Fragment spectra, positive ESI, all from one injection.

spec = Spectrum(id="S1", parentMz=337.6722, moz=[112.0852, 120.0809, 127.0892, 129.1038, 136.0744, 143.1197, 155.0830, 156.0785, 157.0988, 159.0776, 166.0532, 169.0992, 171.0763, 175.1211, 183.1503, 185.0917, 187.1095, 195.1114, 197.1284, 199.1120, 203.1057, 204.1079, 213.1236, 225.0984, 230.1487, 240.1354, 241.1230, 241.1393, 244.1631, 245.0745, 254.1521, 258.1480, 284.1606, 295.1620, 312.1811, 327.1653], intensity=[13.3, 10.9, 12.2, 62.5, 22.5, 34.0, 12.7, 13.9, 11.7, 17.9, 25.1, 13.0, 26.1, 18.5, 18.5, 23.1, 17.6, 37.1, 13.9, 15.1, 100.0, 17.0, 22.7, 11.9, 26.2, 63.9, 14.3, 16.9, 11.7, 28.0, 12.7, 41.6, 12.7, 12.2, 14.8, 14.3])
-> Low-mass fragments fit 129.1038 C6H13N2O+, 120.0809 C8H10N+. Eluted at 1.9 min.

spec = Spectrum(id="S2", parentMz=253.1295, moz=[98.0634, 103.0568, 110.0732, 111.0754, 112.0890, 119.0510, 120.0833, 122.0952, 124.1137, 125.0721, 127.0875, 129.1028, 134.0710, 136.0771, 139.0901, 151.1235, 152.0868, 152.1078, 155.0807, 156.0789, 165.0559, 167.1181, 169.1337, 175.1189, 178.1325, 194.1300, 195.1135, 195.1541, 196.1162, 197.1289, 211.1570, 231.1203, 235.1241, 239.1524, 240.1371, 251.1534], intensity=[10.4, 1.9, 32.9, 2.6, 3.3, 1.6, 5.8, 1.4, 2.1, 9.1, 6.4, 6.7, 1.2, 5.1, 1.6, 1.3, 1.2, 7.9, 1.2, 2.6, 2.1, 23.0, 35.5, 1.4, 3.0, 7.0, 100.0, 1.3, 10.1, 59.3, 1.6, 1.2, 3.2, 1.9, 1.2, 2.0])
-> Tentatively Pro-His, O=C(O)C(Cc1cnc[nH]1)NC(=O)C1CCCN1 or a related isomer (C11H16N4O3, [M+H]+). Class: Carboxylic acids and derivatives. Confidence 0.51. Eluted at 1.8 min.
Fragment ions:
  125.0721: C6H9N2O+ (C5H8N2O2 lost)
  127.0875: C6H11N2O+ (C5H6N2O2 lost)
  129.1028: C6H13N2O+ (C5H4N2O2 lost)
  136.0771: C8H10NO+ (C3H7N3O2 lost)
  152.1078: C9H14NO+ (C2H3N3O2 lost)
  167.1181: C9H15N2O+ (C2H2N2O2 lost)
  169.1337: C9H17N2O+ (C2N2O2 lost)
  194.1300: C10H16N3O+ (CHNO2 lost)
  195.1135: C10H15N2O2+ (CH2N2O lost)
  197.1289: C10H17N2O2+ (CN2O lost)
Ranked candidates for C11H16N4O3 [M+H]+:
  Pro-His, O=C(O)C(Cc1cnc[nH]1)NC(=O)C1CCCN1: 39%
  Histidylproline, NC(Cc1c[nH]cn1)C(=O)N1CCCC1C(=O)O: 6%
  not listed: 55%

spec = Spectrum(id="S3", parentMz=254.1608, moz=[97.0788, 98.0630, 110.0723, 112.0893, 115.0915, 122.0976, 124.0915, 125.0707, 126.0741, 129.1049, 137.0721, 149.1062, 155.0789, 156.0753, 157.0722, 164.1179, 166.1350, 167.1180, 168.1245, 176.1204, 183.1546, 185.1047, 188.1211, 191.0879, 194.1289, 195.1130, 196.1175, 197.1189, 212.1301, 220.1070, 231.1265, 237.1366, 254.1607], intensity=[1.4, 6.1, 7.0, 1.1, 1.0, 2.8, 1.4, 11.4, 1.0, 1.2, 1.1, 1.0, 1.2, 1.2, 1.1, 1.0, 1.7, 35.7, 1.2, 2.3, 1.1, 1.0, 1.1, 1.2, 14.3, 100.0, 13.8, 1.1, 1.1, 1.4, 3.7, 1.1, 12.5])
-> Tentatively Verpacamide A, NC(N)=NCCCC1NC(=O)C2CCCN2C1=O or a related isomer (C11H19N5O2, [M+H]+). Class: Carboxylic acids and derivatives. Confidence 0.57. Eluted at 1.4 min.
Fragment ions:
  110.0723: C5H8N3+ (C6H12N2O2 lost)
  125.0707: C6H9N2O+ (C5H11N3O lost)
  167.1180: C9H15N2O+ (C2H5N3O lost)
  194.1289: C10H16N3O+ (CH4N2O lost)
  195.1130: C10H15N2O2+ (CH5N3 lost)
  254.1607: precursor
Ranked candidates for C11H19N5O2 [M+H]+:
  Verpacamide A, NC(N)=NCCCC1NC(=O)C2CCCN2C1=O: 57%
  not listed: 43%

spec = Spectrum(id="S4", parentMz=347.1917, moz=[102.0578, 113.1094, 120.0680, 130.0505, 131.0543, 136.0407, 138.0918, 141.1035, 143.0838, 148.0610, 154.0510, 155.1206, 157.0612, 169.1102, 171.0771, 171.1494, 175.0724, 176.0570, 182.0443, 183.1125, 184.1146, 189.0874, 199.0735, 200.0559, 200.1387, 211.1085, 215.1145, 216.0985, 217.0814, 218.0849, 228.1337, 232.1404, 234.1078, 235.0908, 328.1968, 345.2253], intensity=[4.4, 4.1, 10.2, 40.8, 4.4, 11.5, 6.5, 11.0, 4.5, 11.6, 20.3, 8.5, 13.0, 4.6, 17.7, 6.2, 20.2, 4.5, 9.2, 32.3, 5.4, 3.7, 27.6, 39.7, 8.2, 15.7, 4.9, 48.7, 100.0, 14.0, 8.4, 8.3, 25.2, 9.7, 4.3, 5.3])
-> Likely formula C14H26N4O6 ([M+H]+, ion C14H27N4O6+). Class: Polypeptides. Confidence 1.00. Eluted at 1.8 min.
Fragment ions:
  120.0680: C7H8N2+•
  130.0505: C5H8NO3+
  136.0407: C7H6NO2+
  138.0918: C8H12NO+
  141.1035: C7H13N2O+
  148.0610: C5H10NO4+ (C9H17N3O2 lost)
  154.0510: C7H8NO3+ (C7H19N3O3 lost)
  157.0612: C6H9N2O3+ (C8H18N2O3 lost)
  171.0771: C7H11N2O3+ (C7H16N2O3 lost)
  171.1494: C9H19N2O+ (C5H8N2O5 lost)
  175.0724: C6H11N2O4+ (C8H16N2O2 lost)
  176.0570: C6H10NO5+ (C8H17N3O lost)
  183.1125: C9H15N2O2+ (C5H12N2O4 lost)
  199.0735: C8H11N2O4+ (C6H16N2O2 lost)
  200.0559: C8H10NO5+ (C6H17N3O lost)
  211.1085: C10H15N2O3+ (C4H12N2O3 lost)
  215.1145: C8H15N4O3+ (C6H12O3 lost)
  216.0985: C8H14N3O4+ (C6H13NO2 lost)
Ranked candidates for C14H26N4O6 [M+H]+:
  Ile-Asn-Thr, CCC(C)C(N)C(=O)NC(CC(N)=O)C(=O)NC(C(=O)O)C(C)O: 10%
  Leu-Asn-Thr, CC(C)CC(N)C(=O)NC(CC(N)=O)C(=O)NC(C(=O)O)C(C)O: 8%
  not listed: 82%

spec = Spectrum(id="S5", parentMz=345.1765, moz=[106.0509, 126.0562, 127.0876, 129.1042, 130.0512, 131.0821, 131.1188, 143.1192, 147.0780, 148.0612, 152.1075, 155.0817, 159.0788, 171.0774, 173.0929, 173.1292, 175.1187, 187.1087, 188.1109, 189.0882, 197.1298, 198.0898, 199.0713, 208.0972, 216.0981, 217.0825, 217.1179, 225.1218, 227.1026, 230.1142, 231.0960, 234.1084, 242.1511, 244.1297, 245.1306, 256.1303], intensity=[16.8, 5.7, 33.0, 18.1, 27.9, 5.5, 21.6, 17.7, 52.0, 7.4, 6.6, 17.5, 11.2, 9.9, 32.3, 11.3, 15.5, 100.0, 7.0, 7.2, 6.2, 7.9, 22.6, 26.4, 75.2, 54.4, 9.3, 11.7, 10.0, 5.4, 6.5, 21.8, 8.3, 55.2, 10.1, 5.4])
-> Likely formula C14H24N4O6 ([M+H]+, ion C14H25N4O6+). Confidence 0.80. Eluted at 1.3 min.
Fragment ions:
  106.0509: C3H8NO3+
  126.0562: C6H8NO2+
  127.0876: C6H11N2O+
  130.0512: C5H8NO3+
  131.0821: C5H11N2O2+
  131.1188: C6H15N2O+
  143.1192: C7H15N2O+
  147.0780: C5H11N2O3+ (C9H14N2O3 lost)
  148.0612: C5H10NO4+ (C9H15N3O2 lost)
  152.1075: C9H14NO+ (C5H11N3O5 lost)
  155.0817: C7H11N2O2+ (C7H14N2O4 lost)
  171.0774: C7H11N2O3+ (C7H14N2O3 lost)
  173.0929: C7H13N2O3+ (C7H12N2O3 lost)
  173.1292: C8H17N2O2+ (C6H8N2O4 lost)
  187.1087: C8H15N2O3+ (C6H10N2O3 lost)
  189.0882: C7H13N2O4+ (C7H12N2O2 lost)
  197.1298: C10H17N2O2+ (C4H8N2O4 lost)
  199.0713: C8H11N2O4+ (C6H14N2O2 lost)
  208.0972: C11H14NO3+ (C3H11N3O3 lost)
  216.0981: C8H14N3O4+ (C6H11NO2 lost)
  217.0825: C8H13N2O5+ (C6H12N2O lost)
  227.1026: C10H15N2O4+ (C4H10N2O2 lost)
  230.1142: C9H16N3O4+ (C5H9NO2 lost)
  234.1084: C8H16N3O5+ (C6H9NO lost)
  242.1511: C11H20N3O3+ (C3H5NO3 lost)
  244.1297: C10H18N3O4+ (C4H7NO2 lost)
  256.1303: C11H18N3O4+ (C3H7NO2 lost)

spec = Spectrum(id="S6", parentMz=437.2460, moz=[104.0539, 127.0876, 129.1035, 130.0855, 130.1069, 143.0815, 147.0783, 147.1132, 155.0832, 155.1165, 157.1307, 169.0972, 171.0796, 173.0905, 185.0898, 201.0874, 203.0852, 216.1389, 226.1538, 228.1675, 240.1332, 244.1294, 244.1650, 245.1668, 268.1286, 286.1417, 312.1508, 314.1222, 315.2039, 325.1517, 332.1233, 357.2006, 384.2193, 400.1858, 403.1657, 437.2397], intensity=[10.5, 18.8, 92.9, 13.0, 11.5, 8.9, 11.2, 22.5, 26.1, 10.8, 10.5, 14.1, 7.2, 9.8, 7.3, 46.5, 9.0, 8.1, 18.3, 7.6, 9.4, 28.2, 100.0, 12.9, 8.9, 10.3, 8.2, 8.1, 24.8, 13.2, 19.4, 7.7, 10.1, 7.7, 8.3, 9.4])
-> Low-mass fragments fit 147.1132 C6H15N2O2+, 143.0815 C6H11N2O2+, 129.1035 C6H13N2O+, 127.0876 C6H11N2O+. Eluted at 1.9 min.

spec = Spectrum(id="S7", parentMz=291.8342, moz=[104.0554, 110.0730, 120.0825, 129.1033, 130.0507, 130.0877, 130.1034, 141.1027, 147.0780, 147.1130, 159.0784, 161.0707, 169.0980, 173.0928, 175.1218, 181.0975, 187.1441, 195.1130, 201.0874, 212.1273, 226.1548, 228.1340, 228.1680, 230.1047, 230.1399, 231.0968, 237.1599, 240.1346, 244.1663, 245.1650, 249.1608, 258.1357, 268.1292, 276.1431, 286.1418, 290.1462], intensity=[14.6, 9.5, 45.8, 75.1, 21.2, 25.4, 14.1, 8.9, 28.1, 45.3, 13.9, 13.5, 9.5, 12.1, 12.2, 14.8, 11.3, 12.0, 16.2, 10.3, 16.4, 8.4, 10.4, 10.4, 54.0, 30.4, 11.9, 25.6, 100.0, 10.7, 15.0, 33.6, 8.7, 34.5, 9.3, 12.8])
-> Unassigned. Eluted at 1.9 min.

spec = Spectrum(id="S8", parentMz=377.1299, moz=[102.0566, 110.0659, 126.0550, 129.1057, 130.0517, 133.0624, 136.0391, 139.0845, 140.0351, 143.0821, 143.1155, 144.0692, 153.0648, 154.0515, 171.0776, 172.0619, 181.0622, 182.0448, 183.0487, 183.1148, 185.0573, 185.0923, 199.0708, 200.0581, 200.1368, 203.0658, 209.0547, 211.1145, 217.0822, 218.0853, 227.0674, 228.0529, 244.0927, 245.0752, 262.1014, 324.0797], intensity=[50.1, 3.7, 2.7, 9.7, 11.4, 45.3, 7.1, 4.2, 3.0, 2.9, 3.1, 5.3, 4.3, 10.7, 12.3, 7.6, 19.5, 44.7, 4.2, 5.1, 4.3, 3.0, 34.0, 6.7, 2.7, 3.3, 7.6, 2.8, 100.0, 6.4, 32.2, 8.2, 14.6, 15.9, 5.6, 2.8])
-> Tentatively Asp-Glu-Asn, NC(=O)CC(NC(=O)C(CCC(=O)O)NC(=O)C(N)CC(=O)O)C(=O)O or a related isomer (C13H20N4O9, [M+H]+). Confidence 0.65. Eluted at 1.7 min.
Fragment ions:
  133.0624: C4H9N2O3+
  136.0391: C7H6NO2+
  154.0515: C7H8NO3+
  171.0776: C7H11N2O3+
  172.0619: C7H10NO4+
  181.0622: C8H9N2O3+ (C5H12N2O6 lost)
  182.0448: C8H8NO4+ (C5H13N3O5 lost)
  183.1148: C9H15N2O2+ (C4H6N2O7 lost)
  185.0573: C7H9N2O4+ (C6H12N2O5 lost)
  217.0822: C8H13N2O5+ (C5H8N2O4 lost)
  227.0674: C9H11N2O5+ (C4H10N2O4 lost)
  228.0529: C9H10NO6+ (C4H11N3O3 lost)
  244.0927: C9H14N3O5+ (C4H7NO4 lost)
Ranked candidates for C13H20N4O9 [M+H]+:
  Asp-Glu-Asn, NC(=O)CC(NC(=O)C(CCC(=O)O)NC(=O)C(N)CC(=O)O)C(=O)O: 65%
  not listed: 35%

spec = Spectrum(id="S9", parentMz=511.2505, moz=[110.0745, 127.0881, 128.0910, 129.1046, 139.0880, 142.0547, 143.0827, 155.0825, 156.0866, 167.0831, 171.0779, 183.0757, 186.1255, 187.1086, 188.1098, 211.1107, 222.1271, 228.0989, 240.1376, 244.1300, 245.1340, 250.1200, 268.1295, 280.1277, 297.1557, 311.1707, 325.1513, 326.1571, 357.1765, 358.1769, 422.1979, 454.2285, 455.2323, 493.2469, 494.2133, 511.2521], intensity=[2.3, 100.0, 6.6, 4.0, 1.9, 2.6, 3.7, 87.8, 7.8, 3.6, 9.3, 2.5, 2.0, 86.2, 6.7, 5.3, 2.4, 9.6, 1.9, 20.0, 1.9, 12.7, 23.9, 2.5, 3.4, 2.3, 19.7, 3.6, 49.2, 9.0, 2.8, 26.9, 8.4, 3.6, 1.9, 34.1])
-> Tentatively CC(NC(=O)C1CCCN1C(=O)CNC(=O)C1CC(O)CN1C(=O)C1CCCN1C(=O)CN)C(=O)O or a related isomer (C22H34N6O8, [M+H]+). Class: Polypeptides. Confidence 0.57. Eluted at 1.8 min.
Fragment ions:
  127.0881: C6H11N2O+
  155.0825: C7H11N2O2+
  171.0779: C7H11N2O3+
  187.1086: C8H15N2O3+
  228.0989: C9H14N3O4+
  244.1300: C10H18N3O4+
  250.1200: C12H16N3O3+
  268.1295: C12H18N3O4+
  325.1513: C14H21N4O5+ (C8H14N2O3 lost)
  358.1769: C19H24N3O4+ (C3H11N3O4 lost)
  511.2521: precursor
Ranked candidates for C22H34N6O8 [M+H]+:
  CC(NC(=O)C1CCCN1C(=O)CNC(=O)C1CC(O)CN1C(=O)C1CCCN1C(=O)CN)C(=O)O: 57%
  not listed: 43%

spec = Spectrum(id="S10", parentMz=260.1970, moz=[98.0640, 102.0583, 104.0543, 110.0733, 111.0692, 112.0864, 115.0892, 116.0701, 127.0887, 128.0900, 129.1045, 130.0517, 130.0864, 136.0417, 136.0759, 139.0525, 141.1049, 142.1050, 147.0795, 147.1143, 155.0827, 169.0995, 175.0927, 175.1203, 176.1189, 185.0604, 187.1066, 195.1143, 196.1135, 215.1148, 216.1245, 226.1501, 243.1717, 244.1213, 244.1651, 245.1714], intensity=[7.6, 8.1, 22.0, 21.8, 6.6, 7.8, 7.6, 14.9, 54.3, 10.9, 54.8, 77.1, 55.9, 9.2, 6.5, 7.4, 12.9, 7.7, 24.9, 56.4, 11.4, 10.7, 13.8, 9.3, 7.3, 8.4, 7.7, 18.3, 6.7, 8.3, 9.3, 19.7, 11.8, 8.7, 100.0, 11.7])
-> Composition C12H26N3O3+; not identified further. A better scan would help confirm this. Eluted at 1.3 min.

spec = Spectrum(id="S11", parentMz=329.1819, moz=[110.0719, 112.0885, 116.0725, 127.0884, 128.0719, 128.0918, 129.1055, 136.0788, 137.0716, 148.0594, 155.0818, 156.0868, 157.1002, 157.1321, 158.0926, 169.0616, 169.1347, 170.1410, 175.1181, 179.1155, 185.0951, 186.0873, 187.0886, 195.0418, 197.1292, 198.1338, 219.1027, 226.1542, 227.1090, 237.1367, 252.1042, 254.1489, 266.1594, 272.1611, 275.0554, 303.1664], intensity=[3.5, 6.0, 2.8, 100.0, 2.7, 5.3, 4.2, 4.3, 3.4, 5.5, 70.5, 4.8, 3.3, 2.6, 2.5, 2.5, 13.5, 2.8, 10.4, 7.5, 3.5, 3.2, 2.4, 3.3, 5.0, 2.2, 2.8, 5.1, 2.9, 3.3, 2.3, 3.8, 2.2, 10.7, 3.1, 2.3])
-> Likely formula C14H24N4O5 ([M+H]+, ion C14H25N4O5+). Eluted at 1.8 min.

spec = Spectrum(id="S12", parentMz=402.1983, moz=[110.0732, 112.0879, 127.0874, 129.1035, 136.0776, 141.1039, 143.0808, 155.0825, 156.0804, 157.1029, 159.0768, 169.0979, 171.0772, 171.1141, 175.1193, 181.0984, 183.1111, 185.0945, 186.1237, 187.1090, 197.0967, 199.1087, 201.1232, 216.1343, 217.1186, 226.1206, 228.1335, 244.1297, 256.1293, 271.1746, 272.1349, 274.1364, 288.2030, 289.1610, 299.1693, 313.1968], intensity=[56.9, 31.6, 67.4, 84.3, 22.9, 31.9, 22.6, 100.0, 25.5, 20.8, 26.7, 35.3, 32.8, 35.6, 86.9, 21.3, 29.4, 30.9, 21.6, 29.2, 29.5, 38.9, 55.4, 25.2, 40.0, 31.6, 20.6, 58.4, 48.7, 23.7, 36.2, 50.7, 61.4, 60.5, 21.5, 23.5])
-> Low-mass fragments fit 171.0772 C7H11N2O3+, 159.0768 C6H11N2O3+, 157.1029 C12H13+, 141.1039 C7H13N2O+, 129.1035 C6H13N2O+. Eluted at 1.6 min.

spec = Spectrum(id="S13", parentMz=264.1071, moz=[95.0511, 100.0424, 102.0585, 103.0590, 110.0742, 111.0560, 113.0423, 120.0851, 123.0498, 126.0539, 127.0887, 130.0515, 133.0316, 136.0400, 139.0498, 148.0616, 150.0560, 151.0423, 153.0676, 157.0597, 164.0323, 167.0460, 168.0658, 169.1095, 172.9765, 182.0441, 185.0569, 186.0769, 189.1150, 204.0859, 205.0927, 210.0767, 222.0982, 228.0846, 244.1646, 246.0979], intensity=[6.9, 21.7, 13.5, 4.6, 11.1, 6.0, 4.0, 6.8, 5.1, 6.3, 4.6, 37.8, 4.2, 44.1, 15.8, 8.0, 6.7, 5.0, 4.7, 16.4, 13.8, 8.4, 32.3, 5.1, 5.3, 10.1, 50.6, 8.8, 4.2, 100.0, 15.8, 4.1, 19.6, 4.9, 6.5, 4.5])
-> Composition C10H18NO7+; not identified further. A better scan would help confirm this. Eluted at 1.4 min.

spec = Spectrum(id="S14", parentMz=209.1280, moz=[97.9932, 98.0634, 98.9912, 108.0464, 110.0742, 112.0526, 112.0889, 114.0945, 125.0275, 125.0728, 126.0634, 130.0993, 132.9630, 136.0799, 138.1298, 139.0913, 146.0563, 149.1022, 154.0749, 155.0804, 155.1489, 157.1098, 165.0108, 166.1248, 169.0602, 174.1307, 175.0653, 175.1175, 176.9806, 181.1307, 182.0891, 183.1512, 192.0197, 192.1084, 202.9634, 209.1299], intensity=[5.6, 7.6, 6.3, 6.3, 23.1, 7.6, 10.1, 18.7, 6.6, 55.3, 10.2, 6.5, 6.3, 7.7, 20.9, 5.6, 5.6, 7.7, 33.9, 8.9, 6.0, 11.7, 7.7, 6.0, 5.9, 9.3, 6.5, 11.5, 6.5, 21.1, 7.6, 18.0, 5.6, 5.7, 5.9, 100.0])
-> Best ion formula, uncertain: C11H17N2O2+. Eluted at 1.5 min.

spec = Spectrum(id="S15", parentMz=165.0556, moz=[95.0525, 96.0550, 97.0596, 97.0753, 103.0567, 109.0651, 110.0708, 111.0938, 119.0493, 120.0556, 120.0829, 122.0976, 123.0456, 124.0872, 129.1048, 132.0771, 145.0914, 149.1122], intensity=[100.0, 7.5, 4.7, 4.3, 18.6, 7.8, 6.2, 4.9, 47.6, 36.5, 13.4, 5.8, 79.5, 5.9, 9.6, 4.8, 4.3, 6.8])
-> Neutral losses: C2H2O to 123.0456. Low-mass fragments fit 123.0456 C7H7O2+. Eluted at 1.6 min.

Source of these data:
Organism: Cutibacterium acnes
Mass spectrometer: maXis
Preparation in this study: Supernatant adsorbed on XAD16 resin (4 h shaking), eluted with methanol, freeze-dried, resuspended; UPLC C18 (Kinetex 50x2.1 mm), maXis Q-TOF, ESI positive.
Strain: KPA171202
Setting: anaerobic culture
Material: culture supernatant XAD16 extract
Method: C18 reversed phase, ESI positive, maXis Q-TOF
Medium: BHI liquid medium
Treatment: monoculture
Dataset: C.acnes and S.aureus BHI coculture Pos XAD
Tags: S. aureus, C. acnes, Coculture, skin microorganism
